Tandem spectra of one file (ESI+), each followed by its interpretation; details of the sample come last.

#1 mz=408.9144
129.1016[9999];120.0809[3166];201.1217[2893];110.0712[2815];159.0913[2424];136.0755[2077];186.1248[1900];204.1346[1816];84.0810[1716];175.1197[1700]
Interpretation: Low-mass fragments fit 159.0913 C10H11N2+, 136.0755 C8H10NO+, 120.0809 C8H10N+, 84.0810 C5H10N+. Possible markers: 159.0913 (tryptophan immonium), 136.0755 (tyrosine immonium), 120.0809 (phenylalanine immonium). Eluted at 3.9 min.

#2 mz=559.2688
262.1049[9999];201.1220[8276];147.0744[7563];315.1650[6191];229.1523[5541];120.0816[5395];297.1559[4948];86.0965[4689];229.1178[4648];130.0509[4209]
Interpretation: Low-mass fragments fit 86.0965 C5H12N+. Possible markers: 86.0965 (leucine or isoleucine immonium). Eluted at 4.0 min.

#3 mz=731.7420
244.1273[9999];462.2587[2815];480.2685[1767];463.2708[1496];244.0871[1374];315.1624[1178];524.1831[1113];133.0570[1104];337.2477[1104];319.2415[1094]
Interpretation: No confident match or formula. Eluted at 4.5 min.

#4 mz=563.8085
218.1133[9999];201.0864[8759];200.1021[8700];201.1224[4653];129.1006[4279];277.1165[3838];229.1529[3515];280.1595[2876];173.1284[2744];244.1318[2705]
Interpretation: Not annotated. Eluted at 3.7 min.

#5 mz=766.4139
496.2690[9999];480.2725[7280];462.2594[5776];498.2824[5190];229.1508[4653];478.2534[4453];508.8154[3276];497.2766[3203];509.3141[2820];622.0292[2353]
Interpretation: No annotation. Eluted at 4.3 min.

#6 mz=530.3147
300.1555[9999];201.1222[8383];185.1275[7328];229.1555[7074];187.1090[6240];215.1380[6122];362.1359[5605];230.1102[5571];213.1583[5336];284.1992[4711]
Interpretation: Unassigned. Eluted at 3.5 min.

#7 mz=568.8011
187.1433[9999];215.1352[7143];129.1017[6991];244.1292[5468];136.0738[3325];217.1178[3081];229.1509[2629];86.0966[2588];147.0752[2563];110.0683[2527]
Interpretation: Low-mass fragments fit 147.0752 C5H11N2O3+, 86.0966 C5H12N+. Possible markers: 86.0966 (leucine or isoleucine immonium). Eluted at 3.8 min.

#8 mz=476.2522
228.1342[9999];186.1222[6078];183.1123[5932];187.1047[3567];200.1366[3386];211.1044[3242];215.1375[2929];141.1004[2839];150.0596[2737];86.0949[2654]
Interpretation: No confident match or formula. Eluted at 3.3 min.

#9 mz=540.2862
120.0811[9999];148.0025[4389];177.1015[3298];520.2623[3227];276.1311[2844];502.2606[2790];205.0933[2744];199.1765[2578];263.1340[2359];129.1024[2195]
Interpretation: Low-mass fragments fit 129.1024 C6H13N2O+, 120.0811 C8H10N+. Possible markers: 120.0811 (phenylalanine immonium). Eluted at 4.3 min.

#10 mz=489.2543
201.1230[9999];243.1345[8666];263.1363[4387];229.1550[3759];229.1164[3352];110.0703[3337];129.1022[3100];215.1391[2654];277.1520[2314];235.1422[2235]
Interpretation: Best ion formula, uncertain: C21H37N4O9+. This spectrum alone may not be enough to confirm it. Eluted at 3.6 min.
Peak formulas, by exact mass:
- m/z 277.1520 C15H21N2O3+
- m/z 243.1345 C11H19N2O4+
- m/z 235.1422 C13H19N2O2+
- m/z 229.1550 C11H21N2O3+
- m/z 229.1164 C10H17N2O4+
- m/z 215.1391 C10H19N2O3+
- m/z 201.1230 C9H17N2O3+
- m/z 129.1022 C6H13N2O+
- m/z 110.0703 C5H8N3+

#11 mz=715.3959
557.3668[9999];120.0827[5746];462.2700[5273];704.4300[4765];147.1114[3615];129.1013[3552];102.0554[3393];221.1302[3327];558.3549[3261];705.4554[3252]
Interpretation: Low-mass fragments fit 147.1114 C6H15N2O2+, 102.0554 C4H8NO2+. Eluted at 4.8 min.

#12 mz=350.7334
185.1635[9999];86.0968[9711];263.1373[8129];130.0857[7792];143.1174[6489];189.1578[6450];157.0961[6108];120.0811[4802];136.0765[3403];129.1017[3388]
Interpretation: Low-mass fragments fit 120.0811 C8H10N+, 86.0968 C5H12N+. Possible markers: 120.0811 (phenylalanine immonium), 86.0968 (leucine or isoleucine immonium). Eluted at 3.0 min.

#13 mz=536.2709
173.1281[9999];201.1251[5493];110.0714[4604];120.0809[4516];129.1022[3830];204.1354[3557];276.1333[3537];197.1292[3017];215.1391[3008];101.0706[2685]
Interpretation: Low-mass fragments fit 129.1022 C6H13N2O+, 120.0809 C8H10N+, 101.0706 C4H9N2O+. Possible markers: 120.0809 (phenylalanine immonium). Eluted at 3.7 min.

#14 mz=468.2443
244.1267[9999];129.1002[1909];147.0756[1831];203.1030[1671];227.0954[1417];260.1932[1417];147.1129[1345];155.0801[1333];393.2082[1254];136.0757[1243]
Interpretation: Low-mass fragments fit 147.0756 C5H11N2O3+, 136.0757 C8H10NO+. Eluted at 2.9 min.

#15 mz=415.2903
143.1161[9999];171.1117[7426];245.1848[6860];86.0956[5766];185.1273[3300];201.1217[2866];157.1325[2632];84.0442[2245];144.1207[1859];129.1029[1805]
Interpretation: Best ion formula, uncertain: C20H39N4O5+. Eluted at 3.7 min.
Peak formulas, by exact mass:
- m/z 245.1848 C12H25N2O3+
- m/z 201.1217 C9H17N2O3+
- m/z 185.1273 C9H17N2O2+
- m/z 171.1117 C8H15N2O2+
- m/z 157.1325 C8H17N2O+
- m/z 86.0956 C5H12N+
- m/z 84.0442 C4H6NO+

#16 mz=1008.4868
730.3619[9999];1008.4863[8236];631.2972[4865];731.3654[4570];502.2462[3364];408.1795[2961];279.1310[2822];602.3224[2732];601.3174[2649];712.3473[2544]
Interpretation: Best ion formula, uncertain: C45H70N9O17+. Eluted at 3.5 min.
Peak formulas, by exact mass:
- m/z 1008.4863 C45H70N9O17+ (precursor)
- m/z 279.1310 C10H15N8O2+

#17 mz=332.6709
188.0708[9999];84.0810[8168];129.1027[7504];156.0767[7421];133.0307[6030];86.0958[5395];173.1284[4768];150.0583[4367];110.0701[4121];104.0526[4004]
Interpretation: Low-mass fragments fit 129.1027 C6H13N2O+, 110.0701 C5H8N3+, 86.0958 C5H12N+, 84.0810 C5H10N+. Possible markers: 110.0701 (histidine immonium), 86.0958 (leucine or isoleucine immonium), 84.0810 (lysine or pipecolate immonium). Eluted at 2.8 min.

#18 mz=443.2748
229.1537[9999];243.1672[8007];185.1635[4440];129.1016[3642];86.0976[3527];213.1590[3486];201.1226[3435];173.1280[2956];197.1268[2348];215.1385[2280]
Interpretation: No confident match or formula. Eluted at 3.7 min.

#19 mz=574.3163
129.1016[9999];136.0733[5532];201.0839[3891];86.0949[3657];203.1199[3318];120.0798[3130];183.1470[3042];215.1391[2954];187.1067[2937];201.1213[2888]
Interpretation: Low-mass fragments fit 120.0798 C8H10N+. Possible markers: 120.0798 (phenylalanine immonium). Eluted at 4.4 min.

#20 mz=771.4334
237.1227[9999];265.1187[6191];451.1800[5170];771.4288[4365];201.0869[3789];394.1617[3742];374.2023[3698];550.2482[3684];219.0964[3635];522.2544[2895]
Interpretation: Not annotated. Eluted at 3.0 min.

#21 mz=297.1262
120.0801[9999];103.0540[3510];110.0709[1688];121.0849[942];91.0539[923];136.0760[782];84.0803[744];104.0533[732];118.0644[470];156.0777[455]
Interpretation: [M+H]+ of C14H20N2O3S; a weak lead is H-Phe-Met-OH, CSCCC(NC(=O)C(N)Cc1ccccc1)C(=O)O or something close to it. Eluted at 3.0 min.
Peak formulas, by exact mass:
- m/z 136.0760 C8H10NO+
- m/z 120.0801 C8H10N+
- m/z 118.0644 C8H8N+
- m/z 104.0533 C4H10NS+
- m/z 103.0540 C8H7+
- m/z 91.0539 C7H7+
- m/z 84.0803 C5H10N+
Chance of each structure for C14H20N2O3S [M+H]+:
- H-Phe-Met-OH, CSCCC(NC(=O)C(N)Cc1ccccc1)C(=O)O: 0.66
- none of these: 0.34

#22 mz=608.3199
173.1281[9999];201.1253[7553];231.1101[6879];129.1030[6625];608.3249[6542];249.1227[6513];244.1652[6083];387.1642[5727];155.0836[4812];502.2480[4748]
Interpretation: Unknown. Eluted at 3.9 min.

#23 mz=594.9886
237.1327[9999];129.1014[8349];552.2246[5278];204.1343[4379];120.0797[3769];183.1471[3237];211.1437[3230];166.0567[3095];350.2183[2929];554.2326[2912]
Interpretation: Low-mass fragments fit 120.0797 C8H10N+. Possible markers: 120.0797 (phenylalanine immonium). Eluted at 4.3 min.

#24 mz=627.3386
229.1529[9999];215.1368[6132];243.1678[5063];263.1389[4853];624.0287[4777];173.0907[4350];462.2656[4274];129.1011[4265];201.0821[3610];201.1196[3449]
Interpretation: No annotation. Eluted at 4.3 min.

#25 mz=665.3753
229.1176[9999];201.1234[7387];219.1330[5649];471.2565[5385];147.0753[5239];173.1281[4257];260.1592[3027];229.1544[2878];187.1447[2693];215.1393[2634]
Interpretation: Low-mass fragments fit 147.0753 C5H11N2O3+. Eluted at 4.0 min.

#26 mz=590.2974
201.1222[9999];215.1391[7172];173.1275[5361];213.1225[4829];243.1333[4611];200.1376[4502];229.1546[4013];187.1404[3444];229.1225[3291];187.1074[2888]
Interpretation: No confident match or formula. Eluted at 3.2 min.

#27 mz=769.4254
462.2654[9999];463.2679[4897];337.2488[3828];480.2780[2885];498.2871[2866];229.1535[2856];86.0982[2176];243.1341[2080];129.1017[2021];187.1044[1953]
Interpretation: No confident match or formula. Eluted at 4.7 min.

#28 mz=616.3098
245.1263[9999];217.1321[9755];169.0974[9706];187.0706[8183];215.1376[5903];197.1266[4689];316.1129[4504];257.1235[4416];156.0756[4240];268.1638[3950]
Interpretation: Low-mass fragments fit 156.0756 C6H10N3O2+. Eluted at 3.3 min.

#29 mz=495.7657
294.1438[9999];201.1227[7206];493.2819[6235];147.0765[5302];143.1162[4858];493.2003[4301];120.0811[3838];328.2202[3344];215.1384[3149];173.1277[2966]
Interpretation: Low-mass fragments fit 120.0811 C8H10N+. Possible markers: 120.0811 (phenylalanine immonium). Eluted at 3.3 min.

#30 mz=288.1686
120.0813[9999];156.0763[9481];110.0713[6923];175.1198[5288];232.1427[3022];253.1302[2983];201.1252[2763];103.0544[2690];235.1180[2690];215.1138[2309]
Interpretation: Neutral losses: H2O + NH3 to 253.1302. Low-mass fragments fit 120.0813 C8H10N+, 103.0544 C8H7+. Possible markers: 120.0813 (phenylalanine immonium). Eluted at 2.9 min.

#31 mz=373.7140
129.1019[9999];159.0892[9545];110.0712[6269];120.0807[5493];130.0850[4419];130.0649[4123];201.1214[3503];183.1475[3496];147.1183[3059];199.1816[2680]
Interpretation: Low-mass fragments fit 130.0649 C9H8N+, 120.0807 C8H10N+. Possible markers: 130.0649 (indole methylene), 120.0807 (phenylalanine immonium). Eluted at 4.0 min.

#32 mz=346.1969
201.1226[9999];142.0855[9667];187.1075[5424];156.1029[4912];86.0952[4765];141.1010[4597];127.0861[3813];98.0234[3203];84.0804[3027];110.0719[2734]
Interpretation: Likely formula C15H27N3O6 ([M+H]+, ion C15H28N3O6+). A better scan would help confirm this. Eluted at 3.0 min.
Peak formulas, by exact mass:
- m/z 201.1226 C9H17N2O3+
- m/z 187.1075 C8H15N2O3+
- m/z 142.0855 C7H12NO2+
- m/z 141.1010 C7H13N2O+
- m/z 127.0861 C6H11N2O+
- m/z 98.0234 C4H4NO2+
- m/z 86.0952 C5H12N+
- m/z 84.0804 C5H10N+

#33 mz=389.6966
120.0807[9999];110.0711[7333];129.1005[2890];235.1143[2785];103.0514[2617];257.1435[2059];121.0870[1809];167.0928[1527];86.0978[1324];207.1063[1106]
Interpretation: Low-mass fragments fit 120.0807 C8H10N+. Possible markers: 120.0807 (phenylalanine immonium). Eluted at 4.2 min.

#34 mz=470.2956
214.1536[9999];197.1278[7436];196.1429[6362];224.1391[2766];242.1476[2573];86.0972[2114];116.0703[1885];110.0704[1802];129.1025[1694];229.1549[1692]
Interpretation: Best ion formula, uncertain: C22H40N5O6+. Eluted at 3.6 min.
Peak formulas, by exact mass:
- m/z 242.1476 C11H20N3O3+
- m/z 229.1549 C11H21N2O3+
- m/z 224.1391 C11H18N3O2+
- m/z 214.1536 C10H20N3O2+
- m/z 197.1278 C10H17N2O2+
- m/z 196.1429 C10H18N3O+
- m/z 129.1025 C6H13N2O+
- m/z 116.0703 C5H10NO2+
- m/z 110.0704 C5H8N3+
Chance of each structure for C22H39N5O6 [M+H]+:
- Gln-Leu-Leu-Pro, CC(C)CC(NC(=O)C(N)CCC(N)=O)C(=O)NC(CC(C)C)C(=O)N1CCCC1C(=O)O: 0.17
- none of these: 0.83

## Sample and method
Sample origin: Mus musculus
Acquired on: maXis
Health: healthy
Treatment: vehicle gavage
Material: duodenum
Method: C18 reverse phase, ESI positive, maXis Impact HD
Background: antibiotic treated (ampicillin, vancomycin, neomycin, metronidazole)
Extract: methanol-water (7:3)
Study: Antibiotic Mice All Tissue
Accession: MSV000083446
